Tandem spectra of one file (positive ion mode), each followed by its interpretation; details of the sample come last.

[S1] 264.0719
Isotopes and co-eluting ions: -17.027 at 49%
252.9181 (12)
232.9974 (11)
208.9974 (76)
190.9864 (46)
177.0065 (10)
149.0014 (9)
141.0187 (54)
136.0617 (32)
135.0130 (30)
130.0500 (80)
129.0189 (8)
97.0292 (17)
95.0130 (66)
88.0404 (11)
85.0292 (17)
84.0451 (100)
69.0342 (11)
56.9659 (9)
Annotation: Low-mass fragments fit 130.0500 C5H8NO3+, 97.0292 C5H5O2+, 95.0130 C5H3O2+, 88.0404 C3H6NO2+, 85.0292 C4H5O2+, 84.0451 C4H6NO+, 69.0342 C4H5O+. Retention 1.2 min. Collision energy 30.

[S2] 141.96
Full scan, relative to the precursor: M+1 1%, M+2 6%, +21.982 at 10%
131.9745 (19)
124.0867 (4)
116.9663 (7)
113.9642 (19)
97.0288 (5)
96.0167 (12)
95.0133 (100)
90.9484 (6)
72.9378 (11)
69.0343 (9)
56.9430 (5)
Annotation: Unknown. Retention 1.2 min. Collision energy 30.

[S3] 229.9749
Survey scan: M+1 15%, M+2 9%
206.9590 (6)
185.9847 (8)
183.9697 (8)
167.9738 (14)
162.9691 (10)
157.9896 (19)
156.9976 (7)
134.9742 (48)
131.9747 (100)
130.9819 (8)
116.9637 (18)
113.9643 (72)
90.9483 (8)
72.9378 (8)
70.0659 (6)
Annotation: Likely inorganic or metal-containing ion. Estimated probability 0.80. Retention 1.1 min. Collision energy 30.

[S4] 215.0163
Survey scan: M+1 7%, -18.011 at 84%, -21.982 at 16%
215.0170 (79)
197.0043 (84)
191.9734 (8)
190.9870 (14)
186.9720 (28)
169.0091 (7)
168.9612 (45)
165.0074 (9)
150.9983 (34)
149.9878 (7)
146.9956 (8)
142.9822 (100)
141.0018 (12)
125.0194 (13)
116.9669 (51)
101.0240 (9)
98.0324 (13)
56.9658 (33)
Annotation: Likely inorganic or metal-containing ion. Estimated probability 0.80. Retention 1.2 min. Collision energy 30.

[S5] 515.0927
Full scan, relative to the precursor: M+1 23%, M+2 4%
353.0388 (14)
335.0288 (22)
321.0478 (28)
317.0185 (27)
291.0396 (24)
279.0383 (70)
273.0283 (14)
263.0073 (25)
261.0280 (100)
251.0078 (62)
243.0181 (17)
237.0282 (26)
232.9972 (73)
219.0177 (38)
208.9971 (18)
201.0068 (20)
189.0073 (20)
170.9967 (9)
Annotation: Unknown. Retention 1.1 min. Collision energy 30.

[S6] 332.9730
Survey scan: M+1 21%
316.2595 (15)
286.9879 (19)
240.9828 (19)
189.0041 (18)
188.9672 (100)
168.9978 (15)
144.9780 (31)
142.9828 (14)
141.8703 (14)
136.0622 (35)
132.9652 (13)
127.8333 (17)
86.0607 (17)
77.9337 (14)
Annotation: Likely inorganic or metal-containing ion. Estimated probability 0.65. Retention 1.2 min. Collision energy 30.

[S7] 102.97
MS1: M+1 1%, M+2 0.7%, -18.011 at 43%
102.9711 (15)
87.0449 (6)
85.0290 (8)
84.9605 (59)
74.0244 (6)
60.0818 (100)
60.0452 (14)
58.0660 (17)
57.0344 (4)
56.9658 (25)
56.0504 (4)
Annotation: No confident match or formula. Retention 1.2 min. Collision energy 30.

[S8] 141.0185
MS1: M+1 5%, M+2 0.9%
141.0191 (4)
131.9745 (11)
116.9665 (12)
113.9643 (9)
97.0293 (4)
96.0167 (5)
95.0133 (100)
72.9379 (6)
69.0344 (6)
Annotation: Low-mass fragments fit 95.0133 C5H3O2+, 69.0344 C4H5O+. Retention 1.2 min. Collision energy 30.

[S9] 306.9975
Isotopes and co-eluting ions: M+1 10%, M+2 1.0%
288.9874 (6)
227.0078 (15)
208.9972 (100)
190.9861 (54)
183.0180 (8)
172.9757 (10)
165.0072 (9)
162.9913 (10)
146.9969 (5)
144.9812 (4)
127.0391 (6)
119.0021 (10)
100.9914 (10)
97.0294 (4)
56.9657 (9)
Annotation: Probably not a sample metabolite as such: calcium adduct ion, CaC8H11O10+. Estimated probability 0.92. Retention 1.2 min. Collision energy 30.

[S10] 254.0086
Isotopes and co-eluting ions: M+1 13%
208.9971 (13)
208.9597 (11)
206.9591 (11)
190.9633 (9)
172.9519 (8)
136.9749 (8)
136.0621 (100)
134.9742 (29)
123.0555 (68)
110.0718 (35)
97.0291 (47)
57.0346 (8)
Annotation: Low-mass fragments fit 97.0291 C5H5O2+, 57.0346 C3H5O+. Retention 1.2 min. Collision energy 30.

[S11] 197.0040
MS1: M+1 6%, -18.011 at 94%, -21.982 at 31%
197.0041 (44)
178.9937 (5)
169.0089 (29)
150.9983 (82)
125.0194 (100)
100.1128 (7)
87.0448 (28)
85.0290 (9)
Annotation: No annotation. Retention 1.2 min. Collision energy 30.

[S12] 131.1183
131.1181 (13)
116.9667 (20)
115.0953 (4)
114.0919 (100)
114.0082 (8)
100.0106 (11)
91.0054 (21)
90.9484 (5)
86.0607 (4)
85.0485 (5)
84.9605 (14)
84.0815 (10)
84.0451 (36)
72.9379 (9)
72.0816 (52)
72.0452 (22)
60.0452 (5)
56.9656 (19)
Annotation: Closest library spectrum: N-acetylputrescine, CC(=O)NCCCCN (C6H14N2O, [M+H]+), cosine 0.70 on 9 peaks; too weak to name it. Low-mass fragments fit 84.0815 C5H10N+, 72.0816 C4H10N+, 72.0452 C3H6NO+. The spectrum may be mixed. Retention 1.2 min. Collision energy 30.

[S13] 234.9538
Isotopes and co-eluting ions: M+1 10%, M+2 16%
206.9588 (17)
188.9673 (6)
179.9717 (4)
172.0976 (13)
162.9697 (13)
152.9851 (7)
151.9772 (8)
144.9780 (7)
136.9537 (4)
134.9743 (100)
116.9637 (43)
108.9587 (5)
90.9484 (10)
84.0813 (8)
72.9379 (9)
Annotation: Likely inorganic or metal-containing ion. Estimated probability 0.80. Retention 1.2 min. Collision energy 30.

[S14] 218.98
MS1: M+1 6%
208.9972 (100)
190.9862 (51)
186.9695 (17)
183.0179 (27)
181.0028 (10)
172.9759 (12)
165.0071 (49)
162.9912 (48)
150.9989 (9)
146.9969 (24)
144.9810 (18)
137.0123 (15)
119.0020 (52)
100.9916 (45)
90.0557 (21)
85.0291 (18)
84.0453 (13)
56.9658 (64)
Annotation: Probably not a sample metabolite as such: calcium adduct ion, CaC5H7O7+. Estimated probability 0.85. Retention 1.1 min. Collision energy 30.

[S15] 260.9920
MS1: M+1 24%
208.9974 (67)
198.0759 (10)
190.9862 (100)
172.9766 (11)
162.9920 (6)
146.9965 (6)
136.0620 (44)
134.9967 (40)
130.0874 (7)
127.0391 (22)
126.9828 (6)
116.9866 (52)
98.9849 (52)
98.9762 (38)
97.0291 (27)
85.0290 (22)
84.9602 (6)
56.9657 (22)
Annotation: Low-mass fragments fit 97.0291 C5H5O2+, 85.0290 C4H5O2+. Retention 1.2 min. Collision energy 30.

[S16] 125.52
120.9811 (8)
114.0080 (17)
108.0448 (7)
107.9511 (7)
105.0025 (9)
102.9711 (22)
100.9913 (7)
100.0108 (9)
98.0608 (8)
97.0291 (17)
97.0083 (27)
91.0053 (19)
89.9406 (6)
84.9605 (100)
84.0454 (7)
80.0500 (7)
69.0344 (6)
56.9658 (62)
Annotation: No confident match or formula. Retention 1.2 min. Collision energy 30.

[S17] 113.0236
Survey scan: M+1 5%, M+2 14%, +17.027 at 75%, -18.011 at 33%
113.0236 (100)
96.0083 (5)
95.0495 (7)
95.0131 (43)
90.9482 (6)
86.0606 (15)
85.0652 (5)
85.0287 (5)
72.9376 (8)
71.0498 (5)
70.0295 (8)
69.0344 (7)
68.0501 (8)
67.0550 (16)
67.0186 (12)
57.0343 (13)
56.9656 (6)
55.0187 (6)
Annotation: Low-mass fragments fit 95.0131 C5H3O2+, 85.0287 C4H5O2+, 69.0344 C4H5O+, 67.0186 C4H3O+, 57.0343 C3H5O+, 55.0187 C3H3O+. Retention 1.3 min. Collision energy 30.

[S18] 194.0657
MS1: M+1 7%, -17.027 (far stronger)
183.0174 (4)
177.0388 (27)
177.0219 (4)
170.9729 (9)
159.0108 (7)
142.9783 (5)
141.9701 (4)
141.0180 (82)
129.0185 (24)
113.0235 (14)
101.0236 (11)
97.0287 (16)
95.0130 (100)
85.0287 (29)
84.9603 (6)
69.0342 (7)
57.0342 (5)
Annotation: Low-mass fragments fit 101.0236 C4H5O3+, 85.0287 C4H5O2+, 69.0342 C4H5O+, 57.0342 C3H5O+. Retention 1.3 min. Collision energy 30.

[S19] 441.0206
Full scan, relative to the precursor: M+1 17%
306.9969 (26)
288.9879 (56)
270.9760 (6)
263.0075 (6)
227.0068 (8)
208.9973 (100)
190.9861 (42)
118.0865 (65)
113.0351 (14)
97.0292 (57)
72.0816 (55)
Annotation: Low-mass fragments fit 118.0865 C5H12NO2+, 113.0351 C4H5N2O2+, 97.0292 C5H5O2+, 72.0816 C4H10N+. Retention 1.2 min. Collision energy 30.

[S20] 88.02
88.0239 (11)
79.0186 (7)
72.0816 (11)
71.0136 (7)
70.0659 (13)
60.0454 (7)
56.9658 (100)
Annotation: Unknown. Retention 1.2 min. Collision energy 30.

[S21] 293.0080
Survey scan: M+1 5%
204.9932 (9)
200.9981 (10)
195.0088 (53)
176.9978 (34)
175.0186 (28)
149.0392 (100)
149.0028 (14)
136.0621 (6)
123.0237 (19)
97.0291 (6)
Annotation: Low-mass fragments fit 97.0291 C5H5O2+. Retention 1.2 min. Collision energy 30.

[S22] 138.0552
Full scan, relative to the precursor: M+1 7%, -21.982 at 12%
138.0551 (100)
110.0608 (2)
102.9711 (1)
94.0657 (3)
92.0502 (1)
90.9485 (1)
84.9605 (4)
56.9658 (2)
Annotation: Low-mass fragments fit 110.0608 C6H8NO+, 94.0657 C6H8N+, 92.0502 C6H6N+. Retention 1.2 min. Collision energy 30.

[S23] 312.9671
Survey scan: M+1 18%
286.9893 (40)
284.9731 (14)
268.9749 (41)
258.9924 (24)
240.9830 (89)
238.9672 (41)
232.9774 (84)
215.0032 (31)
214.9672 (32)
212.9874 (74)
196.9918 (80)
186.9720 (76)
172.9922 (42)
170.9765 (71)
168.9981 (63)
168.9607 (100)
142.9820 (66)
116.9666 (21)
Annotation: Likely inorganic or metal-containing ion. Estimated probability 0.80. Retention 1.2 min. Collision energy 30.

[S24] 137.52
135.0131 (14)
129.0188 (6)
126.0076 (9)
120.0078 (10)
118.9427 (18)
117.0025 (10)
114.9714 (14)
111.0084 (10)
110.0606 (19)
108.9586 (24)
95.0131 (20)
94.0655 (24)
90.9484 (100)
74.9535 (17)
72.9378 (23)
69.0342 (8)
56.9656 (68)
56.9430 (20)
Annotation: Unknown. Retention 1.3 min. Collision energy 30.

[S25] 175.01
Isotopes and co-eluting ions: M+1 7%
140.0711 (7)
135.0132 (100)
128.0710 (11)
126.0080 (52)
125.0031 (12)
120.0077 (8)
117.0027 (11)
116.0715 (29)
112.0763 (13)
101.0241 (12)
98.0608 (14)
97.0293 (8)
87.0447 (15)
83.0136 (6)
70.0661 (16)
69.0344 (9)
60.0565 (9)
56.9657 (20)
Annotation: Likely multiply charged ion. This ion alone may not settle the call. Estimated probability 0.90. Retention 1.3 min. Collision energy 30.

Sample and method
Organism: Zea mays
Acquired on: Thermo Q Exactive Orbitrap
Material: Maize kernel
Treatment: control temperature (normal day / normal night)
Time: 16 days after pollination
Method: positive mode
This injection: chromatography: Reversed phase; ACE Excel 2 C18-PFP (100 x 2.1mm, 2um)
Title: 2014 Biotron Experiment Metabolites
